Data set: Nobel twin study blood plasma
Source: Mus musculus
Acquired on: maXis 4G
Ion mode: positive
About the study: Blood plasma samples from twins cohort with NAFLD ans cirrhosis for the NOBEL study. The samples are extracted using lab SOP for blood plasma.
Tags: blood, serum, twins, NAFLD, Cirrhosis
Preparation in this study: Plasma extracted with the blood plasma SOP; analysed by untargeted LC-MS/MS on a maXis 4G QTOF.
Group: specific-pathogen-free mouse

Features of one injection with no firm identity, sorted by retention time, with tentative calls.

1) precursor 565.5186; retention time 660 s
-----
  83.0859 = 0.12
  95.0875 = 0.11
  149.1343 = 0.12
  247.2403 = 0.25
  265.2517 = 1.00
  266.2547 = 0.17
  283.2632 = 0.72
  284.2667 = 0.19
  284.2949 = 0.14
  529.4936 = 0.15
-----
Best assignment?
Tentative composition C36H69O4+. This scan alone may not settle the call.

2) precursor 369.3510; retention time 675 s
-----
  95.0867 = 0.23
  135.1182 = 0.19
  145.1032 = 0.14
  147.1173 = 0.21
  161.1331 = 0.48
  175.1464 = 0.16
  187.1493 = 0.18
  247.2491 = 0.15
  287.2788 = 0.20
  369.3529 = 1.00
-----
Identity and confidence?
[M+H-H2O]+ of C27H46O; a weak lead is Cholesterol, CC(C)CCCC(C)C1CCC2C3CC=C4CC(O)CCC4(C)C3CCC12C or something close to it.

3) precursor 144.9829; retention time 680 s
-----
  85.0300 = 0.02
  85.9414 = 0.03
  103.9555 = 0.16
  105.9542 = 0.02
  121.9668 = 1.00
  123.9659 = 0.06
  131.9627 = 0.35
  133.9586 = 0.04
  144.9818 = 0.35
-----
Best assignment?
Reads as inorganic or metal-containing ion.

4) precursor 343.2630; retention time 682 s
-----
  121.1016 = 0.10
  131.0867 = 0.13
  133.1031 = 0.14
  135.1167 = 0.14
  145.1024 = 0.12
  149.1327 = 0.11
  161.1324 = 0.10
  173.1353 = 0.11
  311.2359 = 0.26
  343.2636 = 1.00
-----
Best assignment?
Ion formula C23H35O2+; adduct and structure open. This scan alone may not settle the call.

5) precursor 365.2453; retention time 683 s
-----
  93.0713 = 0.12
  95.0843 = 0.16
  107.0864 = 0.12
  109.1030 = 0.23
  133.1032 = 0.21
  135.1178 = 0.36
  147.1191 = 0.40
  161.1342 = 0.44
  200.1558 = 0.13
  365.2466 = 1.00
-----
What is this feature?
Ion formula C23H34NaO2+; adduct and structure open. This ion alone may not settle the call.

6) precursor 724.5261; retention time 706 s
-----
  119.0859 = 0.12 = C9H11+
  133.1030 = 0.11
  184.0741 = 0.66 = C5H15NO4P+
  266.2851 = 0.22 = C18H36N+
  361.2723 = 1.00
  362.2750 = 0.25
  364.2607 = 0.57 = C22H36O4+•
  583.5068 = 0.25
  584.5151 = 0.18
  724.5198 = 0.38
-----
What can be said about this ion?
Ion formula C41H75NO7P+; adduct and structure open. Likely class: Glycerophospholipids. This scan alone may not settle the call.

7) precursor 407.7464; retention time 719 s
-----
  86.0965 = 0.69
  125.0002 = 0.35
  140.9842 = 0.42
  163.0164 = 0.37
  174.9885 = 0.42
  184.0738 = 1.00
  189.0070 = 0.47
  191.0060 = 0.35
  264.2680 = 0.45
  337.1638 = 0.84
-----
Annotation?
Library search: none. No confident formula. By mass alone: 86.0965 C5H12N+.

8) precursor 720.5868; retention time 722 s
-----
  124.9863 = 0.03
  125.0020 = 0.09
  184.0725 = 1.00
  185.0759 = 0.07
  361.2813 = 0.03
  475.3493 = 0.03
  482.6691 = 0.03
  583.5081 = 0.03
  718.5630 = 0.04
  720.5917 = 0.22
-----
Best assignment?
Ion formula C40H83NO7P+; adduct and structure open. This scan alone may not settle the call.

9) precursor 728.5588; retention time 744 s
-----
  86.0958 = 0.03
  95.0877 = 0.03
  125.0010 = 0.05 = C2H6O4P+
  184.0740 = 1.00 = C5H15NO4P+
  185.0762 = 0.04
  337.2743 = 0.11 = C21H37O3+
  338.2827 = 0.04 = C17H41NO3P+
  392.2974 = 0.03
  589.5280 = 0.04
  728.5644 = 0.03 = C41H79NO7P+ (precursor)
-----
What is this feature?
Tentative composition C41H79NO7P+.

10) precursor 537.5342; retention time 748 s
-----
  252.0488 = 0.03
  281.2957 = 0.21 = C18H37N2+
  282.2811 = 1.00 = C18H36NO+
  283.2839 = 0.18
  284.2839 = 0.04
  299.3075 = 0.15 = C18H39N2O+
  339.2151 = 0.03
  363.8039 = 0.03
  412.7634 = 0.03
  537.5390 = 0.48 = C34H69N2O2+ (precursor)
-----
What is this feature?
Tentative composition C34H69N2O2+. This scan alone may not settle the call.
Possible structures for C34H68N2O2 [M+H]+ (probability): N-[2-(hexadecanoylamino)ethyl]hexadecanamide, CCCCCCCCCCCCCCCC(=O)NCCNC(=O)CCCCCCCCCCCCCCC (24%); 2-hexyl-N-[2-(2-hexyldecanoylamino)ethyl]decanamide, CCCCCCCCC(CCCCCC)C(=O)NCCNC(=O)C(CCCCCC)CCCCCCCC (4%); something else (72%)

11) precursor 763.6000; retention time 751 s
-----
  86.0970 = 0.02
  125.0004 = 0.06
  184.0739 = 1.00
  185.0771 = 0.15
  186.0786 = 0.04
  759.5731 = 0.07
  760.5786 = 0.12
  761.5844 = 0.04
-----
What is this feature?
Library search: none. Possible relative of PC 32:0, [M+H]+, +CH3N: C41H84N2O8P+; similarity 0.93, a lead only. No confident formula.

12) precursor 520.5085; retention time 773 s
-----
  184.0741 = 0.04
  252.2648 = 0.08
  253.2735 = 0.04
  256.2651 = 0.03
  264.2691 = 1.00 = C18H34N+
  265.2743 = 0.16
  282.2818 = 0.08
  490.4931 = 0.04
  502.4946 = 0.03
  520.5107 = 0.38 = C34H66NO2+ (precursor)
-----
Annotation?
Tentative composition C34H66NO2+. This spectrum alone may not be enough to confirm it.

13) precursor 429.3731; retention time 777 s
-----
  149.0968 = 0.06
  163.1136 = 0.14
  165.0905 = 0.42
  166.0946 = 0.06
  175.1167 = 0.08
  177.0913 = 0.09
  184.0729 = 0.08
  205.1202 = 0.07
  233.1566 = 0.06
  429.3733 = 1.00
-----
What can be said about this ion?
Ion formula C29H49O2+; adduct and structure open.

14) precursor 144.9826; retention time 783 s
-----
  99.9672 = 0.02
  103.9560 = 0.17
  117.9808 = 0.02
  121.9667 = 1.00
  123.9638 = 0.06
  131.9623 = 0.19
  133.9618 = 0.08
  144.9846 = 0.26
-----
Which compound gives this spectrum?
Reads as inorganic or metal-containing ion.

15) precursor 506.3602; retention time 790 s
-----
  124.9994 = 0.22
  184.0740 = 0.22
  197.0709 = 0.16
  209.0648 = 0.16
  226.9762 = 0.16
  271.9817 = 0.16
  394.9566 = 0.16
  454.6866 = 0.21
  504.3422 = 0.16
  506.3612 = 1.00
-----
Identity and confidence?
Tentative composition C26H53NO6P+.

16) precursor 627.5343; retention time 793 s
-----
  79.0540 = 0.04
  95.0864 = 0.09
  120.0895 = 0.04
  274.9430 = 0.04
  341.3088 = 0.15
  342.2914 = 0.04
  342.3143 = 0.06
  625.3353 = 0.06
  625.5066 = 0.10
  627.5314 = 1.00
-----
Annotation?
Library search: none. No confident formula. By mass alone: 95.0864 C7H11+, 79.0540 C6H7+.

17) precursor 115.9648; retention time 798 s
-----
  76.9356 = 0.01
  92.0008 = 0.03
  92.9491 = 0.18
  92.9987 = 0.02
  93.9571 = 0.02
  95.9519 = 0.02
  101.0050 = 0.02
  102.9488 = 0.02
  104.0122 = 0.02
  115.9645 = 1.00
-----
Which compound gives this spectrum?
Reads as inorganic or metal-containing ion. This scan alone may not settle the call.

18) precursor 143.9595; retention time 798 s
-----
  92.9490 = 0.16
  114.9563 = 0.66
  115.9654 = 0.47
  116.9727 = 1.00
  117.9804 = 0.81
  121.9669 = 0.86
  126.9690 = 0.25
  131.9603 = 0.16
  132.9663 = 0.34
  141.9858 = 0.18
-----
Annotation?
Reads as inorganic or metal-containing ion.

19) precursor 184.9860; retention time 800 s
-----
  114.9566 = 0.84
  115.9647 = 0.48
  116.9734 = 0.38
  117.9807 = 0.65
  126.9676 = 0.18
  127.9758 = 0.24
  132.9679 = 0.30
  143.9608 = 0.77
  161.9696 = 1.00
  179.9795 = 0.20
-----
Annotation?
Reads as inorganic or metal-containing ion.

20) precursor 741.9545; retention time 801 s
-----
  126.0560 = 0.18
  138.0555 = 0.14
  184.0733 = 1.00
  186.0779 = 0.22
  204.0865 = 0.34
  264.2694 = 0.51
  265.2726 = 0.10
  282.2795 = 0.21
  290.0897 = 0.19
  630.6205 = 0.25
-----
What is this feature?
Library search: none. No confident formula. By mass alone: 138.0555 C7H8NO2+, 126.0560 C6H8NO2+.

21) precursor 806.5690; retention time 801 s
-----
  86.0960 = 0.04
  124.9998 = 0.07 = C2H6O4P+
  146.9828 = 0.04
  184.0737 = 1.00 = C5H15NO4P+
  185.0797 = 0.05
  204.0832 = 0.03
  623.4976 = 0.03
  625.5207 = 0.09
  626.5199 = 0.04
  806.5751 = 0.19 = C46H81NO8P+ (precursor)
-----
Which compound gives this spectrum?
C46H81NO8P+; most likely C46H80NO8P as [M+H]+. No structure assigned. This scan alone may not settle the call.

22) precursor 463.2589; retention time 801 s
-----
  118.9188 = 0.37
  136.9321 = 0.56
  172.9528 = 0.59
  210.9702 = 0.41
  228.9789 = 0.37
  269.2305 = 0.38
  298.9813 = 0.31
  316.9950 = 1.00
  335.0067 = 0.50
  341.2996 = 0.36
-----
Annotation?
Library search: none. No confident formula.

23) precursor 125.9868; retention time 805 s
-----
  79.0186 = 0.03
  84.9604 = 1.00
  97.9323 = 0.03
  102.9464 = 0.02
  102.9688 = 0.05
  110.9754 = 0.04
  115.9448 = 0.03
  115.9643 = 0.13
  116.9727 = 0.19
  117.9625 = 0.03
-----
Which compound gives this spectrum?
Reads as inorganic or metal-containing ion.

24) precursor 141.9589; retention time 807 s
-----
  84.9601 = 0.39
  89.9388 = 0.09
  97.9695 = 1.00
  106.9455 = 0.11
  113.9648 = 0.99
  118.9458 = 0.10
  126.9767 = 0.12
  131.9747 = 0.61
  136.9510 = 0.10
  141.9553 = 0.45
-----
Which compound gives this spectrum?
Reads as inorganic or metal-containing ion.

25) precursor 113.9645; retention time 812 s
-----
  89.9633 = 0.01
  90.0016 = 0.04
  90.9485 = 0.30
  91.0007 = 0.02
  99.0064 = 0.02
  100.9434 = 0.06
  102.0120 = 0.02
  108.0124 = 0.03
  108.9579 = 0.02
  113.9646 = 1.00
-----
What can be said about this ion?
Reads as inorganic or metal-containing ion.

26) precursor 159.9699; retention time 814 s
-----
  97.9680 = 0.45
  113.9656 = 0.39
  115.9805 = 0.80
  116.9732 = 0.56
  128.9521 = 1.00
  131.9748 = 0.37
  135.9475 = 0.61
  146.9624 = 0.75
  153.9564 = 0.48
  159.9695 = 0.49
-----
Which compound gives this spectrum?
Tentative composition C4H2NO4S+. Some main peaks are unassigned, so the spectrum may be mixed.

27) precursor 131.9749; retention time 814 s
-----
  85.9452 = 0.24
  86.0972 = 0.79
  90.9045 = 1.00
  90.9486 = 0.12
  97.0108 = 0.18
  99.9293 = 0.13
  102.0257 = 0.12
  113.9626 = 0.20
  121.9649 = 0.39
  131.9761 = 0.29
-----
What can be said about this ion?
Reads as inorganic or metal-containing ion. This scan alone may not settle the call.

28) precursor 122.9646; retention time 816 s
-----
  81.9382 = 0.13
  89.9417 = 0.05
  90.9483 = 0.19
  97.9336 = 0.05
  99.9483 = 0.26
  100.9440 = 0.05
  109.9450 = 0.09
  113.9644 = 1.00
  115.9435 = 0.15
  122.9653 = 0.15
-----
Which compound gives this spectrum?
Reads as inorganic or metal-containing ion.

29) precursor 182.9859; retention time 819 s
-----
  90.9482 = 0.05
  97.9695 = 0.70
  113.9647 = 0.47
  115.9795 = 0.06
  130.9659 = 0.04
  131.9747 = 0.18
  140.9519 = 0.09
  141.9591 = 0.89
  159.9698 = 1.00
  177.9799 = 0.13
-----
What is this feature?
Reads as inorganic or metal-containing ion.

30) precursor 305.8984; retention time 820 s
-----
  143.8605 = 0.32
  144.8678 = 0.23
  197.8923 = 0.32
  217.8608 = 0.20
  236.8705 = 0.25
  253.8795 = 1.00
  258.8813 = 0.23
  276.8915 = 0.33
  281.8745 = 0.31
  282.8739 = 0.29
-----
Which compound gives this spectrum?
Reads as inorganic or metal-containing ion.

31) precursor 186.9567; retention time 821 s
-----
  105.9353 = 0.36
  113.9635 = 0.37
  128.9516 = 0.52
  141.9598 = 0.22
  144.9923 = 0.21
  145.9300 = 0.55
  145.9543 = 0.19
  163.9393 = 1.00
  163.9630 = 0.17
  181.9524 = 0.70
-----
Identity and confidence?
Reads as inorganic or metal-containing ion.

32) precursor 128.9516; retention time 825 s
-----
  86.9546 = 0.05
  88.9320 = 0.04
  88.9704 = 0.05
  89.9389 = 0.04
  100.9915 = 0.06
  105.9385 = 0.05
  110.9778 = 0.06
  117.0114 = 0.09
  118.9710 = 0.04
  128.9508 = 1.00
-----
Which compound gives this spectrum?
Reads as inorganic or metal-containing ion.

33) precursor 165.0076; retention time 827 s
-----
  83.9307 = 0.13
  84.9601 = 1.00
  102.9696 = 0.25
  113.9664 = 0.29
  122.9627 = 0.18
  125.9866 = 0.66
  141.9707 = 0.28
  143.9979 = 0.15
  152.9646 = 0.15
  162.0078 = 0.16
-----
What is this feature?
Reads as inorganic or metal-containing ion.

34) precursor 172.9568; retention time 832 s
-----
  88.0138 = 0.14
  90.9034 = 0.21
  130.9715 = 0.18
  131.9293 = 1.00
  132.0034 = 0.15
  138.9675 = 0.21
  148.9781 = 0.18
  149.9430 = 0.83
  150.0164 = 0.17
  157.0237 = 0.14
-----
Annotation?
Reads as inorganic or metal-containing ion.
